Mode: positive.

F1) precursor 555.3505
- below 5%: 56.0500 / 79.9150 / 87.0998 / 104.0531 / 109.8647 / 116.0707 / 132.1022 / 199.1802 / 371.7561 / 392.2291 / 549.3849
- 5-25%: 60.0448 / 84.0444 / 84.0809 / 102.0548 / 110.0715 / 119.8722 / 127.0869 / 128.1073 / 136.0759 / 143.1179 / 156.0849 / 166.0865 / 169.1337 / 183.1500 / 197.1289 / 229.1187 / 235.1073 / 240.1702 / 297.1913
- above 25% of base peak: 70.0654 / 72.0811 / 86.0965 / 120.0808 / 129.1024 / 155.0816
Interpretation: Likely formula C26H46N6O7 ([M+H]+, ion C26H47N6O7+). Retention 2.9 min.
Assigned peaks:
  392.2291 = C19H30N5O4+ loss of C7H17NO3
  240.1702 = C12H22N3O2+
  235.1073 = C12H15N2O3+
  229.1187 = C10H17N2O4+
  199.1802 = C11H23N2O+
  197.1289 = C10H17N2O2+
  183.1500 = C10H19N2O+
  169.1337 = C9H17N2O+
  166.0865 = C9H12NO2+
  155.0816 = C7H11N2O2+
  143.1179 = C7H15N2O+
  136.0759 = C8H10NO+
  132.1022 = C6H14NO2+
  129.1024 = C6H13N2O+
  128.1073 = C7H14NO+
  127.0869 = C6H11N2O+
  120.0808 = C8H10N+
  116.0707 = C5H10NO2+
  110.0715 = C5H8N3+
  102.0548 = C4H8NO2+
  86.0965 = C5H12N+
  84.0809 = C5H10N+
  84.0444 = C4H6NO+
  72.0811 = C4H10N+
  70.0654 = C4H8N+
  60.0448 = C2H6NO+
  56.0500 = C3H6N+

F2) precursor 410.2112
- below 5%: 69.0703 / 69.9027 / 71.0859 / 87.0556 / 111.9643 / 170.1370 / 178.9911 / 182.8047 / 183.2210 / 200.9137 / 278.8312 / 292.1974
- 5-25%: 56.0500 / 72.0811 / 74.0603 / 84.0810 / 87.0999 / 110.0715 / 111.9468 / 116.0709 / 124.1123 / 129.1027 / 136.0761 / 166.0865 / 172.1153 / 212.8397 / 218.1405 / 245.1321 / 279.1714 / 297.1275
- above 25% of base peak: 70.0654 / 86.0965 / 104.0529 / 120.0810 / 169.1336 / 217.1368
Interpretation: Tentatively Ile-Met-Phe, CCC(C)C(N)C(=O)NC(CCSC)C(=O)NC(Cc1ccccc1)C(=O)O or a related isomer (C20H31N3O4S, [M+H]+). Class: Polypeptides. Retention 2.9 min.
Assigned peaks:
  297.1275 = C14H21N2O3S+ loss of C6H11NO
  279.1714 = C15H23N2O3+ loss of C5H9NOS
  217.1368 = C10H21N2OS+ loss of C10H11NO3
  172.1153 = C9H18NS+
  169.1336 = C9H17N2O+
  166.0865 = C9H12NO2+
  136.0761 = C8H10NO+
  129.1027 = C6H13N2O+
  124.1123 = C8H14N+
  120.0810 = C8H10N+
  116.0709 = C5H10NO2+
  110.0715 = C5H8N3+
  104.0529 = C4H10NS+
  87.0556 = C3H7N2O+
  86.0965 = C5H12N+
  84.0810 = C5H10N+
  74.0603 = C3H8NO+
  72.0811 = C4H10N+
  71.0859 = C5H11+
  70.0654 = C4H8N+
  69.0703 = C5H9+
  56.0500 = C3H6N+
Candidates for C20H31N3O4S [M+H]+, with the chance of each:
  Ile-Met-Phe, CCC(C)C(N)C(=O)NC(CCSC)C(=O)NC(Cc1ccccc1)C(=O)O 0.12
  Leu-Met-Phe, CSCCC(NC(=O)C(N)CC(C)C)C(=O)NC(Cc1ccccc1)C(=O)O 0.07
  something else 0.81

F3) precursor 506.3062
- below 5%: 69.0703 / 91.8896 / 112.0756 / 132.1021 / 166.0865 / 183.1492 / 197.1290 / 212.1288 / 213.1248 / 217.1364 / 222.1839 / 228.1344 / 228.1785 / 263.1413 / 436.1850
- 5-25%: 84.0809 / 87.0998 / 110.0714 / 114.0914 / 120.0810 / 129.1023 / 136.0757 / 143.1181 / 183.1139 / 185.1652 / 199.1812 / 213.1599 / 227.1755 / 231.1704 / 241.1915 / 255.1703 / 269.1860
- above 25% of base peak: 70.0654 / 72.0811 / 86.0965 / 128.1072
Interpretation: Best ion formula, uncertain: C26H41N4O6+. What was isolated is the M+1 isotope of that ion. Retention 3.0 min.

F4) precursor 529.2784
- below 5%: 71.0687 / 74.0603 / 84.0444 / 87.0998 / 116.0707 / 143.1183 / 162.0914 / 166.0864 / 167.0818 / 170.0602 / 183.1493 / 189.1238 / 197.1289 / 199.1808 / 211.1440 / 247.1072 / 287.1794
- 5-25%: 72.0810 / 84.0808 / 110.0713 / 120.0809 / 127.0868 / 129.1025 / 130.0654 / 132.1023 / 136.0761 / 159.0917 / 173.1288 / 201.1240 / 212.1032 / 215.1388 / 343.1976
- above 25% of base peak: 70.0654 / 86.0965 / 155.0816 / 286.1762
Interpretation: Likely formula C23H40N6O6S ([M+H]+, ion C23H41N6O6S+). A better scan would help confirm this. Retention 2.9 min.
Assigned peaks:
  343.1976 = C15H27N4O5+ loss of C8H14N2OS
  286.1762 = C13H24N3O4+
  247.1072 = C13H15N2O3+
  215.1388 = C10H19N2O3+
  212.1032 = C9H14N3O3+
  211.1440 = C11H19N2O2+
  201.1240 = C9H17N2O3+
  199.1808 = C11H23N2O+
  197.1289 = C10H17N2O2+
  189.1238 = C8H17N2O3+
  183.1493 = C10H19N2O+
  173.1288 = C8H17N2O2+
  167.0818 = C8H11N2O2+
  166.0864 = C9H12NO2+
  162.0914 = C10H12NO+
  159.0917 = C10H11N2+
  155.0816 = C7H11N2O2+
  143.1183 = C7H15N2O+
  136.0761 = C8H10NO+
  132.1023 = C6H14NO2+
  130.0654 = C9H8N+
  129.1025 = C6H13N2O+
  127.0868 = C6H11N2O+
  120.0809 = C8H10N+
  116.0707 = C5H10NO2+
  110.0713 = C5H8N3+
  86.0965 = C5H12N+
  84.0808 = C5H10N+
  84.0444 = C4H6NO+
  72.0810 = C4H10N+
  70.0654 = C4H8N+
Candidates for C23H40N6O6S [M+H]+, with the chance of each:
  CSCCC(NC(=O)C1CCCN1C(=O)C(CCCCN)NC(=O)CNC(=O)C1CCCN1)C(=O)O (in silico) 0.12
  something else 0.88

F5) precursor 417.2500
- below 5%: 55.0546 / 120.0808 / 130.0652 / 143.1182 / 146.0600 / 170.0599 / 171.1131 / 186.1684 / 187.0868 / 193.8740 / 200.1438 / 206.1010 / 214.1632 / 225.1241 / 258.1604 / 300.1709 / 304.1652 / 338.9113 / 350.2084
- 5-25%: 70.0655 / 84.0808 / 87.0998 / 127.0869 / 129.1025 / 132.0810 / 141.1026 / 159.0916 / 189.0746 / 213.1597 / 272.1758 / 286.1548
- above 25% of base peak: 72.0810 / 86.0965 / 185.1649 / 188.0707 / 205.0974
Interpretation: Tentatively CC(C)CC(NC(=O)C(N)C(C)C)C(=O)NC(Cc1c[nH]c2ccccc12)C(=O)O or a related isomer (C22H32N4O4, [M+H]+). Class: Polypeptides. Retention 3.0 min.
Assigned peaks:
  286.1548 = C16H20N3O2+ loss of C6H13NO2
  272.1758 = C16H22N3O+ loss of C6H11NO3
  258.1604 = C15H20N3O+ loss of C7H13NO3
  213.1597 = C11H21N2O2+
  205.0974 = C11H13N2O2+
  188.0707 = C11H10NO2+
  187.0868 = C11H11N2O+
  185.1649 = C10H21N2O+
  159.0916 = C10H11N2+
  146.0600 = C9H8NO+
  143.1182 = C7H15N2O+
  141.1026 = C7H13N2O+
  132.0810 = C9H10N+
  129.1025 = C6H13N2O+
  127.0869 = C6H11N2O+
  120.0808 = C8H10N+
  86.0965 = C5H12N+
  84.0808 = C5H10N+
  72.0810 = C4H10N+
  70.0655 = C4H8N+
Candidates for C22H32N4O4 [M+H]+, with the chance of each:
  CC(C)CC(NC(=O)C(N)C(C)C)C(=O)NC(Cc1c[nH]c2ccccc12)C(=O)O 0.14
  CCC(C)C(NC(=O)C(N)C(C)C)C(=O)NC(Cc1c[nH]c2ccccc12)C(=O)O 0.05
  something else 0.81

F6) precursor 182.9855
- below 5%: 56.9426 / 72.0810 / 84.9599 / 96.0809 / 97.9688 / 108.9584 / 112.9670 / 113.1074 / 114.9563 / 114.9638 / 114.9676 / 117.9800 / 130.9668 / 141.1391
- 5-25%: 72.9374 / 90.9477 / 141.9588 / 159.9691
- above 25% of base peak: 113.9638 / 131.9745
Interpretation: Likely inorganic or metal-containing ion. Retention 2.9 min.

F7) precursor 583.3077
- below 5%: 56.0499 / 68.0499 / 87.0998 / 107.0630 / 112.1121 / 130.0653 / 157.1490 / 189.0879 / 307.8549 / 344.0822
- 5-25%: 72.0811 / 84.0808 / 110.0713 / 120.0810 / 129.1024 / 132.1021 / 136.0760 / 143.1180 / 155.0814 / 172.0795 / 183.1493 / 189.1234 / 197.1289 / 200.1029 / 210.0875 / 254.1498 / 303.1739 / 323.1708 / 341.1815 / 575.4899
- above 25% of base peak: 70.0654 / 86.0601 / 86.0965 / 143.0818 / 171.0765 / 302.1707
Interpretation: Best ion formula, uncertain: C26H43N6O9+. Retention 3.0 min.
Assigned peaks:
  302.1707 = C13H24N3O5+
  254.1498 = C12H20N3O3+
  210.0875 = C9H12N3O3+
  200.1029 = C8H14N3O3+
  197.1289 = C10H17N2O2+
  189.1234 = C8H17N2O3+
  183.1493 = C10H19N2O+
  171.0765 = C7H11N2O3+
  155.0814 = C7H11N2O2+
  143.1180 = C7H15N2O+
  143.0818 = C6H11N2O2+
  136.0760 = C8H10NO+
  132.1021 = C6H14NO2+
  130.0653 = C9H8N+
  129.1024 = C6H13N2O+
  120.0810 = C8H10N+
  112.1121 = C7H14N+
  110.0713 = C5H8N3+
  86.0965 = C5H12N+
  86.0601 = C4H8NO+
  84.0808 = C5H10N+
  72.0811 = C4H10N+
  70.0654 = C4H8N+
  68.0499 = C4H6N+
  56.0499 = C3H6N+

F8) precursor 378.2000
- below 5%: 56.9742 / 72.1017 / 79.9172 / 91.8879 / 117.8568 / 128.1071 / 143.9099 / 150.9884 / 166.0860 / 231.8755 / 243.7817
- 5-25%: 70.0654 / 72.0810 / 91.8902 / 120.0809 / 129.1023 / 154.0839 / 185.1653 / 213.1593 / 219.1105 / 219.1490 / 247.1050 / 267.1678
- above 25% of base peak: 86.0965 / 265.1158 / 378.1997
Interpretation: Likely formula C17H29N3O5 ([M+Na]+, ion C17H29N3NaO5+). Retention 3.0 min.
Assigned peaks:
  378.1997 = C17H29N3NaO5+ precursor
  267.1678 = C12H24N2NaO3+ loss of C5H5NO2
  265.1158 = C11H18N2NaO4+ loss of C6H11NO
  247.1050 = C11H16N2NaO3+ loss of C6H13NO2
  219.1490 = C13H19N2O+ loss of C4H10NNaO4
  219.1105 = C10H16N2NaO2+ loss of C7H13NO3
  213.1593 = C11H21N2O2+ loss of C6H8NNaO3
  185.1653 = C10H21N2O+ loss of C7H8NNaO4
  166.0860 = C9H12NO2+
  154.0839 = C6H13NNaO2+
  129.1023 = C6H13N2O+
  128.1071 = C7H14NO+
  120.0809 = C8H10N+
  86.0965 = C5H12N+
  72.0810 = C4H10N+
  70.0654 = C4H8N+

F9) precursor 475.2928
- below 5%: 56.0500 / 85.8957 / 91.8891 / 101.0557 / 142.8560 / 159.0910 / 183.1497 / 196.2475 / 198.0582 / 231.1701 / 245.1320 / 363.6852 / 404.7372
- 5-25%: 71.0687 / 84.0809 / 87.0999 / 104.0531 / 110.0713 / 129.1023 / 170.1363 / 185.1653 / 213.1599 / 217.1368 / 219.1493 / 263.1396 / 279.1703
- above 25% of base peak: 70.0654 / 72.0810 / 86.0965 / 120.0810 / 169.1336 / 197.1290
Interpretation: Likely formula C25H38N4O5 ([M+H]+, ion C25H39N4O5+). Class: Polypeptides. A better scan would help confirm this. Retention 3.0 min.
Assigned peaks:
  279.1703 = C15H23N2O3+ loss of C10H16N2O2
  263.1396 = C14H19N2O3+
  245.1320 = C19H17+
  231.1701 = C11H23N2O3+
  219.1493 = C13H19N2O+
  213.1599 = C11H21N2O2+
  197.1290 = C10H17N2O2+
  185.1653 = C10H21N2O+
  183.1497 = C10H19N2O+
  169.1336 = C9H17N2O+
  129.1023 = C6H13N2O+
  120.0810 = C8H10N+
  110.0713 = C5H8N3+
  86.0965 = C5H12N+
  84.0809 = C5H10N+
  72.0810 = C4H10N+
  70.0654 = C4H8N+
Candidates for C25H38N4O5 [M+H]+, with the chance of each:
  CCC(C)C(NC(=O)C1CCCN1C(=O)C(Cc1ccccc1)NC(=O)C(N)C(C)C)C(=O)O (in silico) 0.11
  CC(C)CC(NC(=O)C1CCCN1C(=O)C(Cc1ccccc1)NC(=O)C(N)C(C)C)C(=O)O (in silico) 0.04
  something else 0.85

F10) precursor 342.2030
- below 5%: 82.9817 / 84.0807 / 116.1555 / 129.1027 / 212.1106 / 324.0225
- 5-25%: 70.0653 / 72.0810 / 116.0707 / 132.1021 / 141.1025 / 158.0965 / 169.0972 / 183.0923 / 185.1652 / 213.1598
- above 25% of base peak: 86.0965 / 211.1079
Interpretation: Best ion formula, uncertain: C16H28N3O5+. Retention 3.0 min.
Assigned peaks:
  213.1598 = C11H21N2O2+ loss of C5H7NO3
  211.1079 = C10H15N2O3+ loss of C6H13NO2
  185.1652 = C10H21N2O+ loss of C6H7NO4
  183.0923 = C12H11N2+ loss of C4H17NO5
  169.0972 = C8H13N2O2+ loss of C8H15NO3
  158.0965 = C11H12N+ loss of C5H16N2O5
  141.1025 = C7H13N2O+
  132.1021 = C6H14NO2+
  129.1027 = C6H13N2O+
  116.0707 = C5H10NO2+
  86.0965 = C5H12N+
  84.0807 = C5H10N+
  72.0810 = C4H10N+
  70.0653 = C4H8N+

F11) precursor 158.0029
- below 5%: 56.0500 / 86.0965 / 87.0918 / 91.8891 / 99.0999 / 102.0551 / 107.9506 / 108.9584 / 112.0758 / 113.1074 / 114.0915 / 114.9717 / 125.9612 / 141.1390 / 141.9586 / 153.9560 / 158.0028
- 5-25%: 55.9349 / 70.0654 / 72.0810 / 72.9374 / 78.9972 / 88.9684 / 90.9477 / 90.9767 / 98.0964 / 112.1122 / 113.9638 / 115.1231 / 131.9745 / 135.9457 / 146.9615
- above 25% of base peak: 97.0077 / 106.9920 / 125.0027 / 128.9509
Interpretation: No formula scored well. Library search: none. Retention 3.0 min.

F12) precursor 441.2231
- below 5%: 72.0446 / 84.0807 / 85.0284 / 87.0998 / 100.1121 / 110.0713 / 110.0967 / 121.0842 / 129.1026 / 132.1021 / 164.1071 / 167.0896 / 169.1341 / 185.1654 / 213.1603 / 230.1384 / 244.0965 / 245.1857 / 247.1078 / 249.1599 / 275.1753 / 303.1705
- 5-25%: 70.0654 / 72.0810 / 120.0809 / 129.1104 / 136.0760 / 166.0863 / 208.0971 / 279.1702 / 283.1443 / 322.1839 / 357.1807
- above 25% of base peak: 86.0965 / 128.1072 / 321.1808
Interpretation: Likely formula C21H32N2O8 ([M+H]+, ion C21H33N2O8+). Class: Carboxylic acids and derivatives. Retention 3.0 min.
Assigned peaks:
  357.1807 = C20H25N2O4+ loss of CH8O4
  321.1808 = C17H25N2O4+ loss of C4H8O4
  279.1702 = C15H23N2O3+ loss of C6H10O5
  275.1753 = C16H23N2O2+ loss of C5H10O6
  208.0971 = C11H14NO3+
  166.0863 = C9H12NO2+
  136.0760 = C8H10NO+
  128.1072 = C7H14NO+
  120.0809 = C8H10N+
  86.0965 = C5H12N+
  72.0810 = C4H10N+
  70.0654 = C4H8N+
Candidates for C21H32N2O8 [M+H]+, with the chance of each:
  CC(C)CC(NC1OC(CO)C(O)C(O)C1O)C(=O)NC(Cc1ccccc1)C(=O)O (in silico) 0.11
  something else 0.89

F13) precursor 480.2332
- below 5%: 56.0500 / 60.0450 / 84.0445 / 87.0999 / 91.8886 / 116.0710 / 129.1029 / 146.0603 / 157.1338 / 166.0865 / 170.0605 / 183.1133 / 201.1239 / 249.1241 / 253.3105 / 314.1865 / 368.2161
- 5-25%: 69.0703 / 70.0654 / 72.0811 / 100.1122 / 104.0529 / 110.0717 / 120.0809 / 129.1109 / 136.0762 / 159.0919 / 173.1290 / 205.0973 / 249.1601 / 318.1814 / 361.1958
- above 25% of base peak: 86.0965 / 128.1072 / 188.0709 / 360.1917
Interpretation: Likely formula C23H33N3O8 ([M+H]+, ion C23H34N3O8+). Retention 3.0 min.
Assigned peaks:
  360.1917 = C19H26N3O4+ loss of C4H8O4
  318.1814 = C17H24N3O3+ loss of C6H10O5
  314.1865 = C18H24N3O2+ loss of C5H10O6
  249.1601 = C14H21N2O2+
  205.0973 = C11H13N2O2+
  201.1239 = C9H17N2O3+
  188.0709 = C11H10NO2+
  173.1290 = C8H17N2O2+
  166.0865 = C9H12NO2+
  159.0919 = C10H11N2+
  146.0603 = C9H8NO+
  136.0762 = C8H10NO+
  129.1029 = C6H13N2O+
  128.1072 = C7H14NO+
  120.0809 = C8H10N+
  110.0717 = C5H8N3+
  100.1122 = C6H14N+
  86.0965 = C5H12N+
  72.0811 = C4H10N+
  70.0654 = C4H8N+
  69.0703 = C5H9+

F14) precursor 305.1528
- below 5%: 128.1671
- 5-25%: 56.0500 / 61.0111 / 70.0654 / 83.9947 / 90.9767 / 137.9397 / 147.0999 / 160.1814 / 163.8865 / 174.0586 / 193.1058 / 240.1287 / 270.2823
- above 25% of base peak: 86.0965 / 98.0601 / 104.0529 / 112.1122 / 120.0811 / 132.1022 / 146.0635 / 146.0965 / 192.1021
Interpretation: Tentatively N-acetyl-methionyl-leucine, CSCCC(NC(C)=O)C(=O)NC(CC(C)C)C(=O)O or a related isomer (C13H24N2O4S, [M+H]+). Class: Carboxylic acids and derivatives. Retention 3.0 min.
Assigned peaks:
  192.1021 = C11H14NO2+ loss of C2H11NO2S
  174.0586 = C7H12NO2S+ loss of C6H13NO2
  146.0965 = C10H12N+ loss of C3H13NO4S
  146.0635 = C6H12NOS+ loss of C7H13NO3
  132.1022 = C6H14NO2+ loss of C7H11NO2S
  120.0811 = C8H10N+ loss of C5H15NO4S
  112.1122 = C7H14N+ loss of C6H11NO4S
  104.0529 = C4H10NS+
  98.0601 = C5H8NO+
  86.0965 = C5H12N+
  70.0654 = C4H8N+
  61.0111 = C2H5S+
  56.0500 = C3H6N+
Candidates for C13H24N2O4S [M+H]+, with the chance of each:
  N-acetyl-methionyl-leucine, CSCCC(NC(C)=O)C(=O)NC(CC(C)C)C(=O)O 0.30
  N-acetyl-methionyl-isoleucine, CCC(C)C(NC(=O)C(CCSC)NC(C)=O)C(=O)O 0.16
  something else 0.54

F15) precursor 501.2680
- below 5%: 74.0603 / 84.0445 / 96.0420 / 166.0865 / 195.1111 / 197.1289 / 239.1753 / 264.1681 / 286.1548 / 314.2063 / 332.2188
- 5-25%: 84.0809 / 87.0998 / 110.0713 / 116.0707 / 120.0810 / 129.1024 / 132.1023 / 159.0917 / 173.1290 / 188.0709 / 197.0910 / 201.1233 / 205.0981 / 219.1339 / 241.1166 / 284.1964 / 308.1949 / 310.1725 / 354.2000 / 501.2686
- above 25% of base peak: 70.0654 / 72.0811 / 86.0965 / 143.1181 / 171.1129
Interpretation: Likely formula C24H38N4O6 ([M+Na]+, ion C24H38N4NaO6+). Another ion of the same compound would help confirm this. Retention 2.9 min.
Assigned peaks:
  501.2686 = C24H38N4NaO6+ precursor
  354.2000 = C15H29N3NaO5+ loss of C9H9NO
  308.1949 = C14H27N3NaO3+ loss of C10H11NO3
  284.1964 = C14H26N3O3+
  241.1166 = C9H18N2NaO4+
  219.1339 = C9H19N2O4+
  201.1233 = C9H17N2O3+
  188.0709 = C11H10NO2+
  173.1290 = C8H17N2O2+
  171.1129 = C8H15N2O2+
  159.0917 = C10H11N2+
  143.1181 = C7H15N2O+
  132.1023 = C6H14NO2+
  129.1024 = C6H13N2O+
  120.0810 = C8H10N+
  116.0707 = C5H10NO2+
  110.0713 = C5H8N3+
  86.0965 = C5H12N+
  84.0809 = C5H10N+
  72.0811 = C4H10N+
  70.0654 = C4H8N+

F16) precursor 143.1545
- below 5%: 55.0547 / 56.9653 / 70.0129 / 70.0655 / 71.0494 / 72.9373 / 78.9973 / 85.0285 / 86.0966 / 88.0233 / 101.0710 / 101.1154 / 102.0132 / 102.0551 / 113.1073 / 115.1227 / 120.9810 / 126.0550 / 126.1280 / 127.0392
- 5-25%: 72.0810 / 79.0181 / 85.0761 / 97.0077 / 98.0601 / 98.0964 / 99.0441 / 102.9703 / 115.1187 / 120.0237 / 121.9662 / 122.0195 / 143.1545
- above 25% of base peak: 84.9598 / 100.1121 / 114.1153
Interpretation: Likely formula C8H18N2 ([M+H]+, ion C8H19N2+). Retention 2.9 min.
Assigned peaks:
  143.1545 = C8H19N2+ precursor
  100.1121 = C6H14N+ loss of C2H5N
  98.0964 = C6H12N+ loss of C2H7N
  85.0761 = C4H9N2+ loss of C4H10
  72.0810 = C4H10N+ loss of C4H9N

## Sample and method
Sample origin: Clostridium histolytica
Instrument: Q Exactive
Preparation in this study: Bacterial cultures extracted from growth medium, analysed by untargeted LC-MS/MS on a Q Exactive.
Treatment: bile acids added
Material: bacterial culture
Time: 0 h
Strain: G900142225 | Hathewaya histolytica AO25
Data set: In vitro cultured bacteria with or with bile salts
Tags: Bile acids, Mono-culture
